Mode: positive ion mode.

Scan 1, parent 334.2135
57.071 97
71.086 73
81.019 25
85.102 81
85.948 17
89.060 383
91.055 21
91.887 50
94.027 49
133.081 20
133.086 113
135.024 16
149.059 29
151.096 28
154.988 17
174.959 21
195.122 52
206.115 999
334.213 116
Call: Ion formula probably C18H33KNO2+. Another ion of the same compound would help confirm this. Much of the strong signal is not assigned to this ion. Observed at 5.4 min.

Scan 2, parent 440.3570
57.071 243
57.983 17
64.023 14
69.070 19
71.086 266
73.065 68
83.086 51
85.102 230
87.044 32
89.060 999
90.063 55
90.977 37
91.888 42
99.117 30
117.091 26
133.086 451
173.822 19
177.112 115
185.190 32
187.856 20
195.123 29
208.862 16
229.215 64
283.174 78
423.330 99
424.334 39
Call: Assigned ions: 133.086 C6H13O3+, 89.060 C4H9O2+, 71.086 C5H11+, 57.071 C4H9+. [M+NH4]+ of C22H46O7; a weak lead is CCCCCCCCCCOCCOCCOCCOCCOCCOCCO or something close to it. Confidence 0.64. Observed at 5.4 min.
Structure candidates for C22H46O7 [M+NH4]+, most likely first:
CCCCCCCCCCOCCOCCOCCOCCOCCOCCO: 0.64
CC(C)CCCCCCCOCCOCCOCCOCCOCCOCCO: 0.06
none of these: 0.30

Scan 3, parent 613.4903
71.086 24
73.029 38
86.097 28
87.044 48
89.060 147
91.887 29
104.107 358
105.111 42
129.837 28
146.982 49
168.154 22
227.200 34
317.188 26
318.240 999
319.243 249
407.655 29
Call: Assigned ions: 318.240 C18H33NNaO2+, 104.107 C5H14NO+, 87.044 C4H7O2+. Ion formula probably C36H66N2NaO4+. Confidence 0.50. Observed at 5.4 min.

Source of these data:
Source: Homo sapiens
Instrument: Q Exactive
Study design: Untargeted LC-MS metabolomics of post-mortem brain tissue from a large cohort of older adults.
Sample: material: brain tissue
Title: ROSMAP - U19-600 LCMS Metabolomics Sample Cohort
